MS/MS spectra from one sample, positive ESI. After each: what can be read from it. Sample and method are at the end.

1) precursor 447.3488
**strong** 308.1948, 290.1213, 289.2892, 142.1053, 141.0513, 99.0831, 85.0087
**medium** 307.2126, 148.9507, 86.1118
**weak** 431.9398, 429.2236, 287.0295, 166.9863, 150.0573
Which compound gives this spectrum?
Ion formula probably C28H47O4+. Some main peaks are unassigned, so the spectrum may be mixed. Elutes at 15.6 min.

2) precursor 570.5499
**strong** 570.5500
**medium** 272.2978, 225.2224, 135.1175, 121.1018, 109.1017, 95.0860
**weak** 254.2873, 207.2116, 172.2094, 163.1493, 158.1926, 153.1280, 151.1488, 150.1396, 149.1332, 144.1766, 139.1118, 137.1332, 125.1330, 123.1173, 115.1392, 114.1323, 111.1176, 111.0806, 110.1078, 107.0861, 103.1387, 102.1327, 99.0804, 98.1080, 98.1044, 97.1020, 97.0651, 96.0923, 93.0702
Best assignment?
Small ions: 163.1493 C12H19+, 153.1280 C10H17O+, 151.1488 C11H19+, 149.1332 C11H17+, 137.1332 C10H17+, 135.1175 C10H15+, 125.1330 C9H17+, 123.1173 C9H15+, 121.1018 C9H13+, 111.1176 C8H15+, 111.0806 C7H11O+, 109.1017 C8H13+, 107.0861 C8H11+, 97.1020 C7H13+, 95.0860 C7H11+, 93.0702 C7H9+. Elutes at 15.6 min.

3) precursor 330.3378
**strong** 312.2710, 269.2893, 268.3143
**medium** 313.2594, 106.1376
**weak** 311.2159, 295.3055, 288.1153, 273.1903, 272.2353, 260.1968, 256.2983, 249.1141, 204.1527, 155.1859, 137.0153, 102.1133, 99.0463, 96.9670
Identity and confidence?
Ion formula probably C20H44NO2+. This scan alone may not settle the call. Some main peaks are unassigned, so the spectrum may be mixed. Elutes at 15.4 min.

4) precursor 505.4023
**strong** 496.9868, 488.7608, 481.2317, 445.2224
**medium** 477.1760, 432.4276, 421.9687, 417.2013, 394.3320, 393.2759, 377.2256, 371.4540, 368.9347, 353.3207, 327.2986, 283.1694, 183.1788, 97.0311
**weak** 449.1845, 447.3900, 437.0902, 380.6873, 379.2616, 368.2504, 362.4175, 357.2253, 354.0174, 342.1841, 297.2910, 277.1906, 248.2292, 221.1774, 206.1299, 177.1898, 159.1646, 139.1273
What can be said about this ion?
Ion formula probably C30H53N2O4+. This scan alone may not settle the call. Some main peaks are unassigned, so the spectrum may be mixed. Elutes at 15.6 min.

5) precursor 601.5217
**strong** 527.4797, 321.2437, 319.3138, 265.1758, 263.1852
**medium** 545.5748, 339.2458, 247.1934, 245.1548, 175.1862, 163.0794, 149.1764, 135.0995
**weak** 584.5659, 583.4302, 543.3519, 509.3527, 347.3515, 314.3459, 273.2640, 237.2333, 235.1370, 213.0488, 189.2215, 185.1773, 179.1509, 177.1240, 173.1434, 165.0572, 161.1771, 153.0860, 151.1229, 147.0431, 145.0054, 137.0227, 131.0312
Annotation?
Ion formula probably C39H69O4+. This scan alone may not settle the call. Some main peaks are unassigned, so the spectrum may be mixed. Elutes at 15.6 min.

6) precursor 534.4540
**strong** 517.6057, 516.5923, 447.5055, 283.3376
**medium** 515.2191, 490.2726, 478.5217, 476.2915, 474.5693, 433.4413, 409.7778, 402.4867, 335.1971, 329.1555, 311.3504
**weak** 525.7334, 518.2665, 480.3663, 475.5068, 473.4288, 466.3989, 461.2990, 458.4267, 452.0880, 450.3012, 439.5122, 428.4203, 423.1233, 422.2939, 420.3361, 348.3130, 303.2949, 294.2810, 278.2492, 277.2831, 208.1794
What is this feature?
Ion formula probably C33H60NO4+. Some main peaks are unassigned, so the spectrum may be mixed. Elutes at 15.6 min.

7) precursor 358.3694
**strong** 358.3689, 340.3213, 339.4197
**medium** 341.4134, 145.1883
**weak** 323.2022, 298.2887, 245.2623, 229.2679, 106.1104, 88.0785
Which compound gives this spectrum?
Ion formula probably C22H48NO2+. This scan alone may not settle the call. Elutes at 15.6 min.

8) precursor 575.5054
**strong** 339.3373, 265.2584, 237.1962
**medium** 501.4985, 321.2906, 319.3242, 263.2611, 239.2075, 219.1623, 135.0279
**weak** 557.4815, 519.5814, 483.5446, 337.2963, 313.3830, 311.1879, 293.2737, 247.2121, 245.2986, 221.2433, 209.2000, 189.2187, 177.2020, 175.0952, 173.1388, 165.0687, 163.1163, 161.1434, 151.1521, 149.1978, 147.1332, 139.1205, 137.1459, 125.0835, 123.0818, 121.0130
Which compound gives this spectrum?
Ion formula probably C37H67O4+. This scan alone may not settle the call. Some main peaks are unassigned, so the spectrum may be mixed. Elutes at 15.4 min.

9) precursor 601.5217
**strong** 601.5220 [C39H69O4+ (precursor)], 109.1016 [C8H13+], 95.0859 [C7H11+]
**medium** 265.2539 [C18H33O+], 263.2385 [C18H31O+], 163.1491 [C12H19+], 149.1333 [C11H17+], 137.1331 [C10H17+], 135.1175 [C10H15+], 123.1174 [C9H15+], 121.1017 [C9H13+], 111.1171 [C8H15+], 107.0861 [C8H11+], 97.1015 [C7H13+], 93.0702 [C7H9+]
**weak** 332.7227, 319.2672, 292.1536, 247.2429 [C18H31+], 245.2286, 177.1644 [C13H21+], 175.1488 [C13H19+], 165.1646 [C12H21+], 161.1332 [C12H17+], 153.1285 [C10H17O+], 151.1487 [C11H19+], 147.1172 [C11H15+], 139.1126 [C9H15O+], 133.1016 [C10H13+], 127.1123 [C8H15O+], 125.0971 [C8H13O+], 119.0858 [C9H11+], 113.0967 [C7H13O+], 111.0809 [C7H11O+], 105.0703 [C8H9+], 91.0548 [C7H7+]
What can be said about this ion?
C39H69O4+; most likely C39H70O5 as [M+H-H2O]+. No structure assigned. Elutes at 15.7 min.

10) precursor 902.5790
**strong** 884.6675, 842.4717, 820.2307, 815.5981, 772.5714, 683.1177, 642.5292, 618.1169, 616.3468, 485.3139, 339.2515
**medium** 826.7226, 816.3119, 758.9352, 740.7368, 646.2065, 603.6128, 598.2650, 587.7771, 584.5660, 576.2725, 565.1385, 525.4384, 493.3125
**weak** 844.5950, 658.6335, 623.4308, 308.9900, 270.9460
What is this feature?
Ion formula probably C47H85NO13P+. This scan alone may not settle the call. Elutes at 15.3 min.

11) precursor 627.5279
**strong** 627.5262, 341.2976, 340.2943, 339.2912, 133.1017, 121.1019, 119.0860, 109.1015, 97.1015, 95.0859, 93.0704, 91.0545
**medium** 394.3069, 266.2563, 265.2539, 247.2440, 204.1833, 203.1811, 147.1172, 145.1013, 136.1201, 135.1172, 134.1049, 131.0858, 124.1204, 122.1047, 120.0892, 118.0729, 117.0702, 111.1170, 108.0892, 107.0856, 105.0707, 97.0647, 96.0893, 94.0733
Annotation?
Small ions: 147.1172 C11H15+, 145.1013 C11H13+, 135.1172 C10H15+, 133.1017 C10H13+, 131.0858 C10H11+, 121.1019 C9H13+, 119.0860 C9H11+, 117.0702 C9H9+, 111.1170 C8H15+, 109.1015 C8H13+, 107.0856 C8H11+, 105.0707 C8H9+, 97.1015 C7H13+, 97.0647 C6H9O+, 95.0859 C7H11+, 93.0704 C7H9+, 91.0545 C7H7+. Commonly read as 91.0545 (benzyl or tropylium), though other structures fit. Elutes at 15.4 min.

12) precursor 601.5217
**strong** 601.5215 [C39H69O4+ (precursor)], 109.1017 [C8H13+], 95.0859 [C7H11+]
**medium** 265.2539 [C18H33O+], 263.2382 [C18H31O+], 149.1329 [C11H17+], 135.1173 [C10H15+], 123.1174 [C9H15+], 121.1017 [C9H13+], 107.0859 [C8H11+], 97.1015 [C7H13+], 93.0702 [C7H9+]
**weak** 585.2028, 247.2433 [C18H31+], 245.2267 [C18H29+], 191.1814, 189.1653 [C14H21+], 177.1646, 175.9005, 175.1494 [C13H19+], 165.1655 [C12H21+], 163.1494 [C12H19+], 161.1333 [C12H17+], 153.1288 [C10H17O+], 151.1486 [C11H19+], 147.1175 [C11H15+], 137.1326 [C10H17+], 133.1021 [C10H13+], 127.1128 [C8H15O+], 119.0860 [C9H11+], 113.0970 [C7H13O+], 111.1172 [C8H15+], 111.0814 [C7H11O+], 105.0706 [C8H9+], 97.0656 [C6H9O+], 91.0547 [C7H7+]
What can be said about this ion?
C39H69O4+; most likely C39H70O5 as [M+H-H2O]+. No structure assigned. Elutes at 15.6 min.

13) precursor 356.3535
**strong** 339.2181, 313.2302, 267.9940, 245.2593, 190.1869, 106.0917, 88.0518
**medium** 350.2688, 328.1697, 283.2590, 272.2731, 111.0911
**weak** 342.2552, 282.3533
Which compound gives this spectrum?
Composition C22H46NO2+; not identified further. Some main peaks are unassigned, so the spectrum may be mixed. Elutes at 15.5 min.

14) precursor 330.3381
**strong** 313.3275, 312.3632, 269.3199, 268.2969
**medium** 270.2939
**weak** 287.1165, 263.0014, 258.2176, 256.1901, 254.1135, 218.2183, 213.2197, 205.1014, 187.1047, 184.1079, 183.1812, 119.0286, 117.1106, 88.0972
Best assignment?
Ion formula probably C20H44NO2+. Some main peaks are unassigned, so the spectrum may be mixed. Elutes at 15.5 min.

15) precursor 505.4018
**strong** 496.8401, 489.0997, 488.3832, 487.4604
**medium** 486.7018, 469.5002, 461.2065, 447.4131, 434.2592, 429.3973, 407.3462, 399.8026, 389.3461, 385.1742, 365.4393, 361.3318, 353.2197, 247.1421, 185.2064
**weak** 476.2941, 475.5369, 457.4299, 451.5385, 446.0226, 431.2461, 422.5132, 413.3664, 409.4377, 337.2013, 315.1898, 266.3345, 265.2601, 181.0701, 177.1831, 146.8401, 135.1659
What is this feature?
Ion formula probably C30H53N2O4+. This scan alone may not settle the call. Some main peaks are unassigned, so the spectrum may be mixed. Elutes at 15.5 min.

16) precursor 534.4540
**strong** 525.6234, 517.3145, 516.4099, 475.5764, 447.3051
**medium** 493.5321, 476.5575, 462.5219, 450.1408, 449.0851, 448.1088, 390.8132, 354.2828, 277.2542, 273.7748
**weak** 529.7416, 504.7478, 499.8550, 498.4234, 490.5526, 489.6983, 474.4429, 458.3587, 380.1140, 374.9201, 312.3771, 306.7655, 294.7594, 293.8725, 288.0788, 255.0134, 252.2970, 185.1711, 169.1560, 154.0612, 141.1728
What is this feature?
Ion formula probably C33H60NO4+. Some main peaks are unassigned, so the spectrum may be mixed. Elutes at 15.4 min.

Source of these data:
Organism or sample type: Homo sapiens
MS platform: LTQ Orbitrap Velos
Sample metadata: time: 48 h; material: cells; strain: HEK293T
Study: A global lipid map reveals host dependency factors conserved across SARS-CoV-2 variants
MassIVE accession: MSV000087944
